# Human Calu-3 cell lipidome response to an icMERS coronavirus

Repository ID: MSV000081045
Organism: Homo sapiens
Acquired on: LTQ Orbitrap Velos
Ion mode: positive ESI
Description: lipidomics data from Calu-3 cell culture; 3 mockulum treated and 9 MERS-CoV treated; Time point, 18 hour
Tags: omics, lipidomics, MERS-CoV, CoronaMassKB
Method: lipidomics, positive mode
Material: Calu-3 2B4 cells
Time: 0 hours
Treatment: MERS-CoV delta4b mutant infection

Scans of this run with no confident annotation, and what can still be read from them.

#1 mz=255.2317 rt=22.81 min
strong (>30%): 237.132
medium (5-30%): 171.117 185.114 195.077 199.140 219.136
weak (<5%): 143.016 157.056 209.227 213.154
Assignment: Tentative composition C16H31O2+. Much of the strong signal is not assigned to this ion.

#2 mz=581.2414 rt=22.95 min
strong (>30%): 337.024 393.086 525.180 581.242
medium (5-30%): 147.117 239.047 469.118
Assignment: Precursor loses C4H8 to 525.180. Small ions: 147.117 C11H15+. Tentative formulas, best first: C23H42NaO15+ (97% of fragment height). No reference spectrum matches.

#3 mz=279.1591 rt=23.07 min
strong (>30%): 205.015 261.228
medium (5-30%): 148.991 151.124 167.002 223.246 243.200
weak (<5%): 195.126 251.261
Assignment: The ion is C16H23O4+. A better scan would help confirm this. Much of the strong signal is not assigned to this ion.

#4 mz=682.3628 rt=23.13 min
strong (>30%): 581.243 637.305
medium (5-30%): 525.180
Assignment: Precursor loses C2H7N to 637.305. Tentative formulas, best first: C44H48N3O4+ (77% of fragment height). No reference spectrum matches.

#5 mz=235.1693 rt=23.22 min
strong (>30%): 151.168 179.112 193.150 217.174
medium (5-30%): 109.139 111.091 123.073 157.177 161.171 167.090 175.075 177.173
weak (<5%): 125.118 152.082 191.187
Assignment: The ion is C15H23O2+. A better scan would help confirm this. Much of the strong signal is not assigned to this ion.

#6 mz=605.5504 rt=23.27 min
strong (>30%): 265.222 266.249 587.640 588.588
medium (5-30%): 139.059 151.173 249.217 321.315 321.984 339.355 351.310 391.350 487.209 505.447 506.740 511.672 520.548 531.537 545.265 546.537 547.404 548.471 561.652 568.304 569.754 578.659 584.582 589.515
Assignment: The ion is C39H73O4+. A better scan would help confirm this. Much of the strong signal is not assigned to this ion.

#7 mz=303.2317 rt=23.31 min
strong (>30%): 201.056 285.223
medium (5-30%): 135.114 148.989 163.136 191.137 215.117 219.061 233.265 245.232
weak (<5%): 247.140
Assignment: Likely formula C20H30O2 ([M+H]+, ion C20H31O2+). Much of the strong signal is not assigned to this ion.

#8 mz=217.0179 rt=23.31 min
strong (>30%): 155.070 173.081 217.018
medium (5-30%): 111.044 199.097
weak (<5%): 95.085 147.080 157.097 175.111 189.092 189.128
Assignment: Small ions: 111.044 C6H7O2+. No formula scored well. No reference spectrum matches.

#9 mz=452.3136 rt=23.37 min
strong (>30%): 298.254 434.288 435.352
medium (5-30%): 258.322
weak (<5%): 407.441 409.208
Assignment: The ion is C22H47NO6P+. A better scan would help confirm this. Much of the strong signal is not assigned to this ion.

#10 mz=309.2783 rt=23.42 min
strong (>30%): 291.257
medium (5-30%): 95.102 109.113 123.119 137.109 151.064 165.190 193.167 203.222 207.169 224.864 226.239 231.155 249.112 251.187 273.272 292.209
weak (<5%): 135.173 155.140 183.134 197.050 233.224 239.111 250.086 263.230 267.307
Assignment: Tentative composition C20H37O2+. Much of the strong signal is not assigned to this ion.

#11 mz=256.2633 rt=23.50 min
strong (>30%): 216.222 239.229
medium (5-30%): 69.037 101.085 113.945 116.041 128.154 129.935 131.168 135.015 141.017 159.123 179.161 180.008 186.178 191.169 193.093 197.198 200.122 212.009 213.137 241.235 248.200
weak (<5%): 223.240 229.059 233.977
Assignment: Tentative composition C16H34NO+.

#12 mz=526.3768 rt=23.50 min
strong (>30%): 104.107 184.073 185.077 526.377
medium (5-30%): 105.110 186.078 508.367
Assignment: The ion is C26H55NO7P+. Likely class: Glycerophospholipids. What was isolated is the M+2 isotope of that ion. Estimated probability 0.95.

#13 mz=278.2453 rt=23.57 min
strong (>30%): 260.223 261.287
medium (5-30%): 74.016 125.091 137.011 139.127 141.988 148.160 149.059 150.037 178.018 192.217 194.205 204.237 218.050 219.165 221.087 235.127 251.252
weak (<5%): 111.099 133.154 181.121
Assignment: Tentative composition C16H33NNaO+. This ion alone may not settle the call. Much of the strong signal is not assigned to this ion.

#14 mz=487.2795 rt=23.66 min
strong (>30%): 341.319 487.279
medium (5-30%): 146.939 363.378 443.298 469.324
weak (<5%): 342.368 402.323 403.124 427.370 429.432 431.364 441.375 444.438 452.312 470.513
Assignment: Tentative composition C23H45NaO7P+. A better scan would help confirm this.

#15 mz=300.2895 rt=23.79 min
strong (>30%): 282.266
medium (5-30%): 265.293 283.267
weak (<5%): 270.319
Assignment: Tentative composition C18H38NO2+. Much of the strong signal is not assigned to this ion.

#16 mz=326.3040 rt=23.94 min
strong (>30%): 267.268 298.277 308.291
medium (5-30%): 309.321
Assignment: Tentative composition C20H40NO2+. A better scan would help confirm this. Much of the strong signal is not assigned to this ion.

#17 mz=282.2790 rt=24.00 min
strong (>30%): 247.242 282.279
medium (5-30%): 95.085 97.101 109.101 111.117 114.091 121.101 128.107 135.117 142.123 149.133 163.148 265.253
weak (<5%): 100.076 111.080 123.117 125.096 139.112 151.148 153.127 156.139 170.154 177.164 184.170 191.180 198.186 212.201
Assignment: Tentatively the lipid FA 18:1 amide (C18H35NO, [M+H]+). Estimated probability 0.61.
Peaks:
  95.085 C7H11+
  97.101 C7H13+
  100.076 C5H10NO+
  109.101 C8H13+
  111.080 C7H11O+
  111.117 C8H15+
  114.091 C6H12NO+
  121.101 C9H13+
  123.117 C9H15+
  125.096 C8H13O+
  128.107 C7H14NO+
  135.117 C10H15+
  139.112 C9H15O+
  142.123 C8H16NO+
  149.133 C11H17+
  151.148 C11H19+
  153.127 C10H17O+
  156.139 C9H18NO+
  170.154 C10H20NO+
  184.170 C11H22NO+ loss of C7H14
  198.186 C12H24NO+ loss of C6H12
  212.201 C13H26NO+ loss of C5H10
  247.242 C18H31+ loss of H2O + NH3
  265.253 C18H33O+ loss of NH3
  282.279 C18H36NO+ precursor

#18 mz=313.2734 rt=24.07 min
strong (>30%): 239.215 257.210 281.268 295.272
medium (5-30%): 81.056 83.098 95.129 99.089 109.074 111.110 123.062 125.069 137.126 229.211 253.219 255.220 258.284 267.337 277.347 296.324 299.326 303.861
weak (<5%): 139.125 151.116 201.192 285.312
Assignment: The ion is C19H37O3+. A better scan would help confirm this. Much of the strong signal is not assigned to this ion.

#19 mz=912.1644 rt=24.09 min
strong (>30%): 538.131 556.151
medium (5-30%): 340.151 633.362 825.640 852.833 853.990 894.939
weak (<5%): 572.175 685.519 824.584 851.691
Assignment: [M+H]+ of C27H44N7O20P3S; best candidate, uncertain: 3-Hydroxy-3-methylglutaryl-CoA, CC(O)(CC(=O)O)CC(=O)SCCNC(=O)CCNC(=O)C(O)C(C)(C)COP(=O)(O)OP(=O)(O)OCC1OC(n2cnc3c(N)ncnc32)C(O)C1OP(=O)(O)O. Likely class: Fatty Acyls. Estimated probability 0.56.
Possible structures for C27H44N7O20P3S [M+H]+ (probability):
  0.56 3-Hydroxy-3-methylglutaryl-CoA, CC(O)(CC(=O)O)CC(=O)SCCNC(=O)CCNC(=O)C(O)C(C)(C)COP(=O)(O)OP(=O)(O)OCC1OC(n2cnc3c(N)ncnc32)C(O)C1OP(=O)(O)O
  0.10 3-Hydroxyadipyl-CoA, CC(C)(COP(=O)(O)OP(=O)(O)OCC1OC(n2cnc3c(N)ncnc32)C(O)C1OP(=O)(O)O)C(O)C(=O)NCCC(=O)NCCSC(=O)CC(O)CCC(=O)O
  0.04 2-hydroxyadipoyl-CoA, CC(C)(COP(=O)(O)OP(=O)(O)OCC1OC(n2cnc3c(N)ncnc32)C(O)C1OP(=O)(O)O)C(O)C(=O)NCCC(=O)NCCSC(=O)C(O)CCCC(=O)O
  0.04 CC(O)(CCC(=O)SCCNC(=O)CCNC(=O)C(O)C(C)(C)COP(=O)(O)OP(=O)(O)OCC1OC(n2cnc3c(N)ncnc32)C(O)C1OP(=O)(O)O)C(=O)O
  0.26 other
